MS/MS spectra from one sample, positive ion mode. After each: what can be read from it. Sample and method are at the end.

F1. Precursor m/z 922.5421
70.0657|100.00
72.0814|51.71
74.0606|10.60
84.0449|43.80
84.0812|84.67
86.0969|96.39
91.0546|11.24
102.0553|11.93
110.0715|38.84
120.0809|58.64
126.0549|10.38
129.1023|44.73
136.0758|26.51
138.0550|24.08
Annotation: Low-mass fragments fit 138.0550 C7H8NO2+, 136.0758 C8H10NO+, 129.1023 C6H13N2O+, 126.0549 C6H8NO2+, 120.0809 C8H10N+, 110.0715 C5H8N3+, 102.0553 C4H8NO2+, 91.0546 C7H7+, 86.0969 C5H12N+, 84.0812 C5H10N+, 84.0449 C4H6NO+. Commonly read as 136.0758 (tyrosine immonium), 120.0809 (phenylalanine immonium), 110.0715 (histidine immonium), though other structures fit. No confident formula. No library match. Retention time: 353 s.

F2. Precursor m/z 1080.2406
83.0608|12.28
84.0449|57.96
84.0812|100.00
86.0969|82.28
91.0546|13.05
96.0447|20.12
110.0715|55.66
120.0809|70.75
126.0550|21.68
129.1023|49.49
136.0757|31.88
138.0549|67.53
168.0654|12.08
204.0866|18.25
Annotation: Low-mass fragments fit 168.0654 C8H10NO3+, 138.0549 C7H8NO2+, 136.0757 C8H10NO+, 129.1023 C6H13N2O+, 126.0550 C6H8NO2+, 120.0809 C8H10N+, 110.0715 C5H8N3+, 96.0447 C5H6NO+, 91.0546 C7H7+, 86.0969 C5H12N+, 84.0812 C5H10N+, 84.0449 C4H6NO+, 83.0608 C4H7N2+. Commonly read as 136.0757 (tyrosine immonium), 120.0809 (phenylalanine immonium), 110.0715 (histidine immonium), though other structures fit. No confident formula. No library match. Retention time: 354 s.

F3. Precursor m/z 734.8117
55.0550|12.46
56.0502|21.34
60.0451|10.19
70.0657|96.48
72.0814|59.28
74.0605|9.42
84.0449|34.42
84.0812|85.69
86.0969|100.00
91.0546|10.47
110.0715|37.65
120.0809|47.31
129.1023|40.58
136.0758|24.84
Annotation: Low-mass fragments fit 136.0758 C8H10NO+, 129.1023 C6H13N2O+, 120.0809 C8H10N+, 110.0715 C5H8N3+, 91.0546 C7H7+, 86.0969 C5H12N+, 84.0812 C5H10N+, 84.0449 C4H6NO+, 74.0605 C3H8NO+. Commonly read as 136.0758 (tyrosine immonium), 120.0809 (phenylalanine immonium), 110.0715 (histidine immonium), though other structures fit. No confident formula. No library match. Retention time: 355 s.

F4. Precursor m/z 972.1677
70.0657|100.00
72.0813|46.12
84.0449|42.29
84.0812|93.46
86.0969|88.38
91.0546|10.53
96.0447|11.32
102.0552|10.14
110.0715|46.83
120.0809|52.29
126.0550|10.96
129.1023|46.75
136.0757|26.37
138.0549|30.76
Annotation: Low-mass fragments fit 138.0549 C7H8NO2+, 136.0757 C8H10NO+, 129.1023 C6H13N2O+, 126.0550 C6H8NO2+, 120.0809 C8H10N+, 110.0715 C5H8N3+, 102.0552 C4H8NO2+, 96.0447 C5H6NO+, 91.0546 C7H7+, 86.0969 C5H12N+, 84.0812 C5H10N+, 84.0449 C4H6NO+. Commonly read as 136.0757 (tyrosine immonium), 120.0809 (phenylalanine immonium), 110.0715 (histidine immonium), though other structures fit. No confident formula. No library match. Retention time: 355 s.

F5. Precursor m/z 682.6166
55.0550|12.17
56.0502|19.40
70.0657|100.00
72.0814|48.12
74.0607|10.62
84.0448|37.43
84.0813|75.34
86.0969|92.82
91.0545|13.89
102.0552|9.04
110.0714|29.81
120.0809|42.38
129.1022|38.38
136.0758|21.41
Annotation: Low-mass fragments fit 136.0758 C8H10NO+, 129.1022 C6H13N2O+, 120.0809 C8H10N+, 110.0714 C5H8N3+, 102.0552 C4H8NO2+, 91.0545 C7H7+, 86.0969 C5H12N+, 84.0813 C5H10N+, 84.0448 C4H6NO+. Commonly read as 136.0758 (tyrosine immonium), 120.0809 (phenylalanine immonium), 110.0714 (histidine immonium), though other structures fit. No confident formula. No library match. Retention time: 358 s.

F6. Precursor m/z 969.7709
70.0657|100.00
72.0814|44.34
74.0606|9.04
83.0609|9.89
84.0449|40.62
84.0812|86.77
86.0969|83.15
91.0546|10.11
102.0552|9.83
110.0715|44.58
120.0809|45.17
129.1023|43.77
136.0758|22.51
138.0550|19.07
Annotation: Low-mass fragments fit 138.0550 C7H8NO2+, 136.0758 C8H10NO+, 129.1023 C6H13N2O+, 120.0809 C8H10N+, 110.0715 C5H8N3+, 102.0552 C4H8NO2+, 91.0546 C7H7+, 86.0969 C5H12N+, 84.0812 C5H10N+, 84.0449 C4H6NO+, 83.0609 C4H7N2+. Commonly read as 136.0758 (tyrosine immonium), 120.0809 (phenylalanine immonium), 110.0715 (histidine immonium), though other structures fit. No confident formula. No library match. Retention time: 359 s.

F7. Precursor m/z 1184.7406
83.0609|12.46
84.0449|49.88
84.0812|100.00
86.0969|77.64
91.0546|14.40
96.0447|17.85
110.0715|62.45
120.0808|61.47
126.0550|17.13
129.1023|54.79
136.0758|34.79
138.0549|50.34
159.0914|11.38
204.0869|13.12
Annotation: Low-mass fragments fit 159.0914 C10H11N2+, 138.0549 C7H8NO2+, 136.0758 C8H10NO+, 129.1023 C6H13N2O+, 126.0550 C6H8NO2+, 120.0808 C8H10N+, 110.0715 C5H8N3+, 96.0447 C5H6NO+, 91.0546 C7H7+, 86.0969 C5H12N+, 84.0812 C5H10N+, 84.0449 C4H6NO+, 83.0609 C4H7N2+. Commonly read as 136.0758 (tyrosine immonium), 120.0808 (phenylalanine immonium), 110.0715 (histidine immonium), though other structures fit. No confident formula. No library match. Retention time: 359 s.

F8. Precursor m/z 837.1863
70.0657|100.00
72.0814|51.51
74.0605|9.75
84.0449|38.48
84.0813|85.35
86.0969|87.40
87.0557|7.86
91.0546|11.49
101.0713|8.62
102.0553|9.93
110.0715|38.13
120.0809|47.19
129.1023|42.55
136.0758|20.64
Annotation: Low-mass fragments fit 136.0758 C8H10NO+, 129.1023 C6H13N2O+, 120.0809 C8H10N+, 110.0715 C5H8N3+, 102.0553 C4H8NO2+, 101.0713 C4H9N2O+, 91.0546 C7H7+, 87.0557 C3H7N2O+, 86.0969 C5H12N+, 84.0813 C5H10N+, 84.0449 C4H6NO+, 74.0605 C3H8NO+. Commonly read as 136.0758 (tyrosine immonium), 120.0809 (phenylalanine immonium), 110.0715 (histidine immonium), though other structures fit. No confident formula. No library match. Retention time: 359 s.

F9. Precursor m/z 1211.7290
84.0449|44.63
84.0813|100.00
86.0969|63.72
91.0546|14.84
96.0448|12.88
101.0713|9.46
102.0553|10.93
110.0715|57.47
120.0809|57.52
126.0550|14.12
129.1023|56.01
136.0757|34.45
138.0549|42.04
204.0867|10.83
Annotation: Low-mass fragments fit 138.0549 C7H8NO2+, 136.0757 C8H10NO+, 129.1023 C6H13N2O+, 126.0550 C6H8NO2+, 120.0809 C8H10N+, 110.0715 C5H8N3+, 102.0553 C4H8NO2+, 101.0713 C4H9N2O+, 96.0448 C5H6NO+, 91.0546 C7H7+, 86.0969 C5H12N+, 84.0813 C5H10N+, 84.0449 C4H6NO+. Commonly read as 136.0757 (tyrosine immonium), 120.0809 (phenylalanine immonium), 110.0715 (histidine immonium), though other structures fit. No confident formula. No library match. Retention time: 361 s.

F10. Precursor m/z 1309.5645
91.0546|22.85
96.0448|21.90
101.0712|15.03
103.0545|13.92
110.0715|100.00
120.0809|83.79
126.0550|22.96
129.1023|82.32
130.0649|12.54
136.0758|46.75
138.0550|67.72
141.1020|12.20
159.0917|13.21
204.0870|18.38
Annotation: Low-mass fragments fit 159.0917 C10H11N2+, 141.1020 C7H13N2O+, 138.0550 C7H8NO2+, 136.0758 C8H10NO+, 130.0649 C9H8N+, 129.1023 C6H13N2O+, 126.0550 C6H8NO2+, 120.0809 C8H10N+, 110.0715 C5H8N3+, 103.0545 C8H7+, 101.0712 C4H9N2O+, 96.0448 C5H6NO+, 91.0546 C7H7+. Commonly read as 136.0758 (tyrosine immonium), 120.0809 (phenylalanine immonium), 110.0715 (histidine immonium), though other structures fit. No confident formula. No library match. Retention time: 361 s.

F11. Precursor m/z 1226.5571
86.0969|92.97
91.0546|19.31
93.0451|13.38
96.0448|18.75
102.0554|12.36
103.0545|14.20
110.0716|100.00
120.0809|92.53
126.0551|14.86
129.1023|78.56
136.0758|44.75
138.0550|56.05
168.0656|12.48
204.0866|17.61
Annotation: Low-mass fragments fit 168.0656 C8H10NO3+, 138.0550 C7H8NO2+, 136.0758 C8H10NO+, 129.1023 C6H13N2O+, 126.0551 C6H8NO2+, 120.0809 C8H10N+, 110.0716 C5H8N3+, 103.0545 C8H7+, 102.0554 C4H8NO2+, 96.0448 C5H6NO+, 93.0451 C5H5N2+, 91.0546 C7H7+, 86.0969 C5H12N+. Commonly read as 136.0758 (tyrosine immonium), 120.0809 (phenylalanine immonium), 110.0716 (histidine immonium), though other structures fit. No confident formula. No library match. Retention time: 361 s.

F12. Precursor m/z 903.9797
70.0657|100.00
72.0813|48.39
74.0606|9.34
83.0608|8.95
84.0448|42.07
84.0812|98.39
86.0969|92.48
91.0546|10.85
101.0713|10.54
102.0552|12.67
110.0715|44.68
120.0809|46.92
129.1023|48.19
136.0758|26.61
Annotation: Low-mass fragments fit 136.0758 C8H10NO+, 129.1023 C6H13N2O+, 120.0809 C8H10N+, 110.0715 C5H8N3+, 102.0552 C4H8NO2+, 101.0713 C4H9N2O+, 91.0546 C7H7+, 86.0969 C5H12N+, 84.0812 C5H10N+, 84.0448 C4H6NO+, 83.0608 C4H7N2+. Commonly read as 136.0758 (tyrosine immonium), 120.0809 (phenylalanine immonium), 110.0715 (histidine immonium), though other structures fit. No confident formula. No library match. Retention time: 362 s.

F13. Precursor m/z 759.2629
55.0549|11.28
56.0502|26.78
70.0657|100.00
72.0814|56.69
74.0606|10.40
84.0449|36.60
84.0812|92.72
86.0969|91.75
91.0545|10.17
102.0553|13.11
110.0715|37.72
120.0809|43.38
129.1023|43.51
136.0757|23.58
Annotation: Low-mass fragments fit 136.0757 C8H10NO+, 129.1023 C6H13N2O+, 120.0809 C8H10N+, 110.0715 C5H8N3+, 102.0553 C4H8NO2+, 91.0545 C7H7+, 86.0969 C5H12N+, 84.0812 C5H10N+, 84.0449 C4H6NO+. Commonly read as 136.0757 (tyrosine immonium), 120.0809 (phenylalanine immonium), 110.0715 (histidine immonium), though other structures fit. No confident formula. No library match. Retention time: 362 s.

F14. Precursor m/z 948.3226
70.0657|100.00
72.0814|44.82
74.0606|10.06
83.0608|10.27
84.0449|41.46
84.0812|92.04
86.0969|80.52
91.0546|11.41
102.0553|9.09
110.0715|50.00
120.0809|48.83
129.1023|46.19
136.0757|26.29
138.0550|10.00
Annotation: Low-mass fragments fit 138.0550 C7H8NO2+, 136.0757 C8H10NO+, 129.1023 C6H13N2O+, 120.0809 C8H10N+, 110.0715 C5H8N3+, 102.0553 C4H8NO2+, 91.0546 C7H7+, 86.0969 C5H12N+, 84.0812 C5H10N+, 84.0449 C4H6NO+, 83.0608 C4H7N2+. Commonly read as 136.0757 (tyrosine immonium), 120.0809 (phenylalanine immonium), 110.0715 (histidine immonium), though other structures fit. No confident formula. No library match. Retention time: 366 s.

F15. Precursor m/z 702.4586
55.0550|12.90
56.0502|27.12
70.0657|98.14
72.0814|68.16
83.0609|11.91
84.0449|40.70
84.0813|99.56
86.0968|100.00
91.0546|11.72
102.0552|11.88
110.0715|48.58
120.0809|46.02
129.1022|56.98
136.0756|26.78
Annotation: Low-mass fragments fit 136.0756 C8H10NO+, 129.1022 C6H13N2O+, 120.0809 C8H10N+, 110.0715 C5H8N3+, 102.0552 C4H8NO2+, 91.0546 C7H7+, 86.0968 C5H12N+, 84.0813 C5H10N+, 84.0449 C4H6NO+, 83.0609 C4H7N2+. Commonly read as 136.0756 (tyrosine immonium), 120.0809 (phenylalanine immonium), 110.0715 (histidine immonium), though other structures fit. No confident formula. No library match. Retention time: 366 s.

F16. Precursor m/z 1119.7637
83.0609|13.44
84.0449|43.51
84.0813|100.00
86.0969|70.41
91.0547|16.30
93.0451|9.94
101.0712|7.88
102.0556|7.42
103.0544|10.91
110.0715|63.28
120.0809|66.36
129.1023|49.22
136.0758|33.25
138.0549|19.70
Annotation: Low-mass fragments fit 138.0549 C7H8NO2+, 136.0758 C8H10NO+, 129.1023 C6H13N2O+, 120.0809 C8H10N+, 110.0715 C5H8N3+, 103.0544 C8H7+, 101.0712 C4H9N2O+, 93.0451 C5H5N2+, 91.0547 C7H7+, 86.0969 C5H12N+, 84.0813 C5H10N+, 84.0449 C4H6NO+. Commonly read as 136.0758 (tyrosine immonium), 120.0809 (phenylalanine immonium), 110.0715 (histidine immonium), though other structures fit. No confident formula. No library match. Retention time: 369 s.

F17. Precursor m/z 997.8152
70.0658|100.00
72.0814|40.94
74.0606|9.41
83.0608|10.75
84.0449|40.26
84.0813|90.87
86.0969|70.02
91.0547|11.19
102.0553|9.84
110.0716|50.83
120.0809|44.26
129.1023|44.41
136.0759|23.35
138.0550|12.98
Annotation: Low-mass fragments fit 138.0550 C7H8NO2+, 136.0759 C8H10NO+, 129.1023 C6H13N2O+, 120.0809 C8H10N+, 110.0716 C5H8N3+, 102.0553 C4H8NO2+, 91.0547 C7H7+, 86.0969 C5H12N+, 84.0813 C5H10N+, 84.0449 C4H6NO+, 83.0608 C4H7N2+. Commonly read as 136.0759 (tyrosine immonium), 120.0809 (phenylalanine immonium), 110.0716 (histidine immonium), though other structures fit. No confident formula. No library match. Retention time: 369 s.

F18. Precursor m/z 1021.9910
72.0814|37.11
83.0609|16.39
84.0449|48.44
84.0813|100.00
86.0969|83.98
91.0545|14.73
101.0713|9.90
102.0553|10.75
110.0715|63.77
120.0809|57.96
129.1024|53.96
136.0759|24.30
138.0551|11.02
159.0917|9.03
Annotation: Low-mass fragments fit 159.0917 C10H11N2+, 138.0551 C7H8NO2+, 136.0759 C8H10NO+, 129.1024 C6H13N2O+, 120.0809 C8H10N+, 110.0715 C5H8N3+, 102.0553 C4H8NO2+, 101.0713 C4H9N2O+, 91.0545 C7H7+, 86.0969 C5H12N+, 84.0813 C5H10N+, 84.0449 C4H6NO+, 83.0609 C4H7N2+. Commonly read as 136.0759 (tyrosine immonium), 120.0809 (phenylalanine immonium), 110.0715 (histidine immonium), though other structures fit. No confident formula. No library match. Retention time: 369 s.

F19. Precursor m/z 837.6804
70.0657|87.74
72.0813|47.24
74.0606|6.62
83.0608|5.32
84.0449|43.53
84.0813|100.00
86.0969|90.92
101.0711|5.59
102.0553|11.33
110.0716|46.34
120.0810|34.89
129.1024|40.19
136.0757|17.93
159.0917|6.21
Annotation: Low-mass fragments fit 159.0917 C10H11N2+, 136.0757 C8H10NO+, 129.1024 C6H13N2O+, 120.0810 C8H10N+, 110.0716 C5H8N3+, 102.0553 C4H8NO2+, 101.0711 C4H9N2O+, 86.0969 C5H12N+, 84.0813 C5H10N+, 84.0449 C4H6NO+, 83.0608 C4H7N2+. Commonly read as 136.0757 (tyrosine immonium), 120.0810 (phenylalanine immonium), 110.0716 (histidine immonium), though other structures fit. No confident formula. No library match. Retention time: 373 s.

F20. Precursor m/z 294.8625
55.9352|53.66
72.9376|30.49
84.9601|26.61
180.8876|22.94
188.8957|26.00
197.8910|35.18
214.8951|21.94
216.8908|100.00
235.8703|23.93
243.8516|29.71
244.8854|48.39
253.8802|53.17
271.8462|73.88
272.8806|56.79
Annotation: Reads as inorganic or metal-containing ion. Retention time: 376 s.

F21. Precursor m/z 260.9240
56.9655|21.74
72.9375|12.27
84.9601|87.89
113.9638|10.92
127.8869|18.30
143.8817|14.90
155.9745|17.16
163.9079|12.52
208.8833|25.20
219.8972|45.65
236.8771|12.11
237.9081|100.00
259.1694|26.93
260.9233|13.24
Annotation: Reads as inorganic or metal-containing ion. Retention time: 384 s.

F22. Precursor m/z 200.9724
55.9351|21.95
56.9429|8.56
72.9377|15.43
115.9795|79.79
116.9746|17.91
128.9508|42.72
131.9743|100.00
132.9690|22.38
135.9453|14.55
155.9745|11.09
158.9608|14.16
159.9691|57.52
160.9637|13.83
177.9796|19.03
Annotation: Reads as inorganic or metal-containing ion. Retention time: 403 s.

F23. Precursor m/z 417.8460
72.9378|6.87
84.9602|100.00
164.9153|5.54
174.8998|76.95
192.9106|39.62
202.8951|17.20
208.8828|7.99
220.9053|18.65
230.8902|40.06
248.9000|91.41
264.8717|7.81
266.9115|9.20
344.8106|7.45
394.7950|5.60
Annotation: Reads as inorganic or metal-containing ion. Retention time: 405 s.

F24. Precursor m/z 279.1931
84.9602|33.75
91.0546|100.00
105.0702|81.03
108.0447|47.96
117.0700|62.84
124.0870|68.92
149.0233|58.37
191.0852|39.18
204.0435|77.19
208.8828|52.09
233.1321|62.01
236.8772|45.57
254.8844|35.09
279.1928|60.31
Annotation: Low-mass fragments fit 124.0870 C6H10N3+. No confident formula. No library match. Retention time: 407 s.

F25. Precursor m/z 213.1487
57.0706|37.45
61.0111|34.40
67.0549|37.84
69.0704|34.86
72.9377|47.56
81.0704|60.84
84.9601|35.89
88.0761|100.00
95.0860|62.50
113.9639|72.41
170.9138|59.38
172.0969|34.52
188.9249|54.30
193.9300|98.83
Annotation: Low-mass fragments fit 95.0860 C7H11+, 69.0704 C5H9+. No confident formula. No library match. Retention time: 429 s.

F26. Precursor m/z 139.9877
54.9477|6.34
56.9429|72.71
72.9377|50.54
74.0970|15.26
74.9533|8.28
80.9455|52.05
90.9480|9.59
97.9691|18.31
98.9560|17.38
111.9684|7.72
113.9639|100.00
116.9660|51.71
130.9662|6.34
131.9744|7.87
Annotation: Reads as inorganic or metal-containing ion. Retention time: 450 s.

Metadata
Species: Mus musculus
Mass spectrometer: Q Exactive
Preparation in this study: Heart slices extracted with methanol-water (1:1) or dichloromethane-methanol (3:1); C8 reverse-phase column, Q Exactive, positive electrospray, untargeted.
Method: C8 column, positive mode, Q Exactive
Run type: standard
Project: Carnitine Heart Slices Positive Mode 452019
